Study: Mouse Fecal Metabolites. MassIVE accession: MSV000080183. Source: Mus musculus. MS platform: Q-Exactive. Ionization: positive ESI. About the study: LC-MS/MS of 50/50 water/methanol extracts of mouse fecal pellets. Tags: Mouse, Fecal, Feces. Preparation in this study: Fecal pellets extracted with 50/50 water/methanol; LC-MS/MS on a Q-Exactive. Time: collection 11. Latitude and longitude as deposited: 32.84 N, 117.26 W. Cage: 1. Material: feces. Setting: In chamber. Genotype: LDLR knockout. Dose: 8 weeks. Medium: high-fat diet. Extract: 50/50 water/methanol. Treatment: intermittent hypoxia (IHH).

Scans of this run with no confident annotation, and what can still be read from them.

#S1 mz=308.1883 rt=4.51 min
strong (>30%): 126.0221 [C2H8NO3S+]
medium (5-30%): 57.0703 [C4H9+] 71.0858 [C5H11+] 81.0700 [C6H9+] 85.1013 [C6H13+] 95.0855 [C7H11+] 109.1013 [C8H13+]
weak (<5%): 55.0551 67.0545 [C5H7+] 69.0707 79.0549 83.0856 [C6H11+] 93.0706 97.1023 99.0814 107.0866 108.0125 121.0294 121.1028 123.1184 128.0193 131.0873 133.1024 145.1030 163.1138 183.1772 277.2212 291.1995
Likely formula C14H29NO4S ([M+H]+, ion C14H30NO4S+). Class: Fatty Acyls. Estimated probability 0.98.
Possible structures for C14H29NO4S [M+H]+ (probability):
- Tau-C12:0, CCCCCCCCCCCC(=O)NCCS(=O)(=O)O 0.20
- other 0.80

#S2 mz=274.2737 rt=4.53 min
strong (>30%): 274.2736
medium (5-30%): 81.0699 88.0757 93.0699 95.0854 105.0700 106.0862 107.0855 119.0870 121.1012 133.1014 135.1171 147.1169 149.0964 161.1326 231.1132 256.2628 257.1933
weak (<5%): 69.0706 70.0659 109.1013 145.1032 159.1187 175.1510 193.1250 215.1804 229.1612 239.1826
Tentative composition C16H36NO2+.

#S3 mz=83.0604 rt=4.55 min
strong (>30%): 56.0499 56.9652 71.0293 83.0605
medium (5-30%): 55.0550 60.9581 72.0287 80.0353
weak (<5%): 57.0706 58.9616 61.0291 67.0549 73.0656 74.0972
The ion is C4H7N2+. A better scan would help confirm this.

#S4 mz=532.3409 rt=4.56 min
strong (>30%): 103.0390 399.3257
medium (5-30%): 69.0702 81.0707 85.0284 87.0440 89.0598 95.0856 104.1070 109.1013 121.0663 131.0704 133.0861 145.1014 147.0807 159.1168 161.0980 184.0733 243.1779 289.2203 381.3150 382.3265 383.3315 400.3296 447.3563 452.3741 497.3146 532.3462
Precursor loses HPO3 to 452.3741. Small ions: 159.1168 C12H15+, 145.1014 C11H13+, 109.1013 C8H13+, 104.1070 C5H14NO+, 103.0390 C4H7O3+, 95.0856 C7H11+, 89.0598 C4H9O2+, 87.0440 C4H7O2+, 85.0284 C4H5O2+, 81.0707 C6H9+, 69.0702 C5H9+.

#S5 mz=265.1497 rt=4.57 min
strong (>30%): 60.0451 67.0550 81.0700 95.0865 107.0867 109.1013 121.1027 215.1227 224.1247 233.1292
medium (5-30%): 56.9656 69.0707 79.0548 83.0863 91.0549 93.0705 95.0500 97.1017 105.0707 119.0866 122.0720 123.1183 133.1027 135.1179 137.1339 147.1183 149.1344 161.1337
Small ions: 60.0451 C2H6NO+.

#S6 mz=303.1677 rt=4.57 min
strong (>30%): 180.1019 [C10H14NO2+]
medium (5-30%): 124.0758 [C7H10NO+] 181.1053
weak (<5%): 67.0549 69.0706 81.0699 93.0707 95.0855 107.0866 109.1012 113.0608 120.0822 121.1022 125.0790 133.1014 138.0932 147.1185 149.0965 159.1181 161.0594 165.1639 189.1641 207.1762 285.1902 303.1666
Tentative composition C17H23N2O3+. Estimated probability 0.53.

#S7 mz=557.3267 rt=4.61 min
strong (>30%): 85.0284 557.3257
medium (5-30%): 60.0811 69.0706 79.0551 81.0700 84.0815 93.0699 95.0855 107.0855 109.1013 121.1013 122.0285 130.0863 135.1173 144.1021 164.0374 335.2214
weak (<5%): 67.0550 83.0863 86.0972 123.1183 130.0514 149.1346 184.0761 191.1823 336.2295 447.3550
Small ions: 135.1173 C10H15+, 121.1013 C9H13+, 109.1013 C8H13+, 107.0855 C8H11+, 95.0855 C7H11+, 93.0699 C7H9+, 85.0284 C4H5O2+, 84.0815 C5H10N+, 81.0700 C6H9+, 79.0551 C6H7+, 69.0706 C5H9+, 60.0811 C3H10N+. Possible markers: 85.0284 (the acylcarnitine marker).

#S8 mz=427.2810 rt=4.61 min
strong (>30%): 95.0855 [C7H11+] 159.1167 [C12H15+] 355.2634 [C24H35O2+ (loss of CH5NaO2)] 373.2750 [C24H37O3+ (loss of CH3NaO)]
medium (5-30%): 71.0494 [C4H7O+] 81.0698 [C6H9+] 93.0708 [C7H9+] 107.0855 [C8H11+] 109.1013 [C8H13+] 119.0855 [C9H11+] 121.1012 [C9H13+] 131.0855 [C10H11+] 133.0651 [C9H9O+] 133.1012 [C10H13+] 135.1184 145.1011 [C11H13+] 147.1169 [C11H15+] 149.0968 [C10H13O+] 157.1008 [C12H13+] 160.1224 161.1328 [C12H17+] 165.0929 173.0966 [C12H13O+] 211.1482 [C16H19+] 291.1949 356.2671 [C22H37NaO2+•] 374.2778 411.2953
Tentative composition C25H40NaO4+. Another ion of the same compound would help confirm this. Estimated probability 0.83.

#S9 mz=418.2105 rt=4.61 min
strong (>30%): 130.0652 [C9H8N+] 289.1537 [C16H21N2O3+]
medium (5-30%): 131.0687 229.1332 [C14H17N2O+] 290.1573 301.1534 [C17H21N2O3+] 418.2141 [C25H28N3O3+ (precursor)]
weak (<5%): 69.0706 71.0862 81.0700 [C6H9+] 85.0652 93.0703 95.0856 [C7H11+] 105.0707 107.0865 109.1023 121.1026 133.1026 145.1029 147.1183 152.0727 161.1336 230.1392 271.1466 289.1243 294.1391 302.1616 399.3280
Likely formula C25H27N3O3 ([M+H]+, ion C25H28N3O3+). Estimated probability 0.88.

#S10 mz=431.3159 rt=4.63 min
strong (>30%): 155.0854 [C12H11+] 173.0960 [C12H13O+] 395.2943 [C27H39O2+ (loss of 2 H2O)] 413.3048 [C27H41O3+ (loss of H2O)] 414.3081
medium (5-30%): 67.0545 [C5H7+] 81.0699 [C6H9+] 95.0854 [C7H11+] 97.0647 [C6H9O+] 107.0854 [C8H11+] 109.1011 [C8H13+] 131.0856 [C10H11+] 133.0648 [C9H9O+] 145.1012 [C11H13+] 157.1011 [C12H13+] 159.1167 [C12H15+] 169.1010 [C13H13+] 171.1167 [C13H15+] 183.1168 [C14H15+] 197.1326 [C15H17+] 209.1325 [C16H17+] 210.1396 [C16H18+•] 211.1478 [C16H19+] 223.1479 [C17H19+] 337.2516 [C24H33O+ (loss of C3H10O3)] 355.2628 [C24H35O2+ (loss of C3H8O2)] 396.2977 431.3167 [C27H43O4+ (precursor)]
The ion is C27H43O4+. A better scan would help confirm this. Estimated probability 0.96.

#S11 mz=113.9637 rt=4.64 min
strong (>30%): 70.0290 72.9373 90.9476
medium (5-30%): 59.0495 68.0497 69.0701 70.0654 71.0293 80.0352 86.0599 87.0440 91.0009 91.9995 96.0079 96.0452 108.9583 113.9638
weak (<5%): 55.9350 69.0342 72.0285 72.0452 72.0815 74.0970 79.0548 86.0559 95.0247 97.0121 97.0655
Reads as iron adduct ion (FeC2H4NO+). Estimated probability 0.97.

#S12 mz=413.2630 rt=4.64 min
strong (>30%): 413.2651 [C24H38NaO4+ (precursor)]
medium (5-30%): 81.0700 [C6H9+] 95.0855 [C7H11+] 107.0855 [C8H11+] 109.1012 [C8H13+] 119.0857 [C9H11+] 133.1012 [C10H13+] 145.1012 [C11H13+] 147.1169 [C11H15+] 159.1167 [C12H15+] 161.1323 [C12H17+] 395.2936 397.3100
weak (<5%): 93.0699 [C7H9+] 97.1012 [C7H13+] 105.0699 [C8H9+] 121.1012 [C9H13+] 131.0856 [C10H11+] 135.1168 [C10H15+] 157.1009 [C12H13+] 171.1167 [C13H15+] 173.1325 [C13H17+] 187.1482 [C14H19+] 199.1485 [C15H19+] 213.1640 [C16H21+] 255.2099 289.2157 303.2311
The ion is C24H38NaO4+. Class: Steroids and steroid derivatives. Estimated probability 0.97.

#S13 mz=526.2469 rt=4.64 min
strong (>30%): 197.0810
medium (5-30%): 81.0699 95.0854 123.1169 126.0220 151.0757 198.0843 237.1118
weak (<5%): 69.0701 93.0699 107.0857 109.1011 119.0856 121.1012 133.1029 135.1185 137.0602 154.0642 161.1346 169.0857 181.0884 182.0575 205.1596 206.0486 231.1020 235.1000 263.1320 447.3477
Small ions: 123.1169 C9H15+, 95.0854 C7H11+, 81.0699 C6H9+.

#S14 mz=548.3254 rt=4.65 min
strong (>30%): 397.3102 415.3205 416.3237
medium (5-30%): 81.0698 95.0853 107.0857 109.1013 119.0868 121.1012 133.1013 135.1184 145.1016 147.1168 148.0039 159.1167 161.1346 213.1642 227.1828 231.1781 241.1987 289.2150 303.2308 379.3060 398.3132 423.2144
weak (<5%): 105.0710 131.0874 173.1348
Likely formula C27H46O8S ([M+NH4]+, ion C27H50NO8S+).

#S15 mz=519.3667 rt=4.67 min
strong (>30%): 501.3554 [C29H50NaO5+ (loss of H2O)] 519.3658 [C29H52NaO6+ (precursor)]
medium (5-30%): 107.0865 [C8H11+] 502.3586
weak (<5%): 67.0549 69.0707 81.0706 [C6H9+] 85.0289 [C4H5O2+] 85.0655 86.0969 93.0704 95.0864 [C7H11+] 104.1081 109.1024 119.0869 121.1026 125.0972 126.0232 133.1026 135.1181 145.1020 147.1179 149.1336 159.1190 161.1346 171.1185 184.0759 503.3648
Tentative composition C29H52NaO6+. A better scan would help confirm this. Estimated probability 0.71.

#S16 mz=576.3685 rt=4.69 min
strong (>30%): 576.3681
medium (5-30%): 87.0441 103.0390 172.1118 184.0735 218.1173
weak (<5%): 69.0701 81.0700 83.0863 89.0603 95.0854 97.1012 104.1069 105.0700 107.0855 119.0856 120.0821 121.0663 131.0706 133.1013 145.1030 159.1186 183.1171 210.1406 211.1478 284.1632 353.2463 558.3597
Precursor loses H2O to 558.3597. Small ions: 172.1118 C12H14N+, 133.1013 C10H13+, 131.0706 C6H11O3+, 119.0856 C9H11+, 107.0855 C8H11+, 105.0700 C8H9+, 104.1069 C5H14NO+, 103.0390 C4H7O3+, 97.1012 C7H13+, 95.0854 C7H11+, 89.0603 C4H9O2+, 87.0441 C4H7O2+, 83.0863 C6H11+, 81.0700 C6H9+, 69.0701 C5H9+. Possible markers: 104.1069 (choline), 89.0603 (polyethylene glycol unit).

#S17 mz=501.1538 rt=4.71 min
strong (>30%): 107.0491 [C7H7O+] 195.0288 [C9H7O5+]
medium (5-30%): 81.0706 [C6H9+] 93.0707 [C7H9+] 95.0855 [C7H11+] 107.0866 109.1023 119.0867 121.1025 126.0220 133.1016 [C10H13+] 151.0410 159.1187 173.1351 177.0205 183.0314 191.0360 255.0686 259.0634 267.1744 271.0641 301.0748 313.0690 [C17H13O6+] 395.1122 [C22H19O7+] 407.1134 [C23H19O7+ (loss of C6H6O)] 408.1221 [C23H20O7+•] 447.3546 466.2992
Likely formula C29H24O8 ([M+H]+, ion C29H25O8+). Estimated probability 0.87.
Possible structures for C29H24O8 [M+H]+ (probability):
- gericudranin D, O=C1c2c(O)c(Cc3ccc(O)cc3)c(O)c(Cc3ccc(O)cc3)c2OC(c2ccc(O)cc2)C1O 0.32
- other 0.68

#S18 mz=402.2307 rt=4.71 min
strong (>30%): 121.1012 [C9H13+] 126.0220 [C2H8NO3S+] 277.2154 [C18H29O2+]
medium (5-30%): 67.0545 [C5H7+] 69.0701 [C5H9+] 79.0543 [C6H7+] 81.0699 [C6H9+] 83.0855 [C6H11+] 91.0541 [C7H7+] 93.0698 [C7H9+] 95.0854 [C7H11+] 105.0698 [C8H9+] 107.0855 [C8H11+] 109.1012 [C8H13+] 119.0856 [C9H11+] 133.1014 [C10H13+] 135.1169 [C10H15+] 145.1012 [C11H13+] 147.1168 [C11H15+] 149.1324 [C11H17+] 159.1167 [C12H15+] 161.1323 [C12H17+] 241.1946 [C18H25+] 249.2208 [C17H29O+] 259.2050 [C18H27O+] 278.2189 402.2307 [C20H36NO5S+ (precursor)]
weak (<5%): 131.0856 [C10H11+]
Tentatively the lipid FA 18:3;O amide of taurine (C20H35NO5S, [M+H]+). Estimated probability 0.62.

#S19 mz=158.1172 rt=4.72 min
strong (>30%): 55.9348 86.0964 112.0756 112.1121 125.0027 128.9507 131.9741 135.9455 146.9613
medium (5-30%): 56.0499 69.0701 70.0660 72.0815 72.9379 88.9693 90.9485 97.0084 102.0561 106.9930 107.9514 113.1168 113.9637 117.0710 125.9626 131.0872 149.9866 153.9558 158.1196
Likely formula C8H15NO2 ([M+H]+, ion C8H16NO2+). Some main peaks are unassigned, so the spectrum may be mixed.
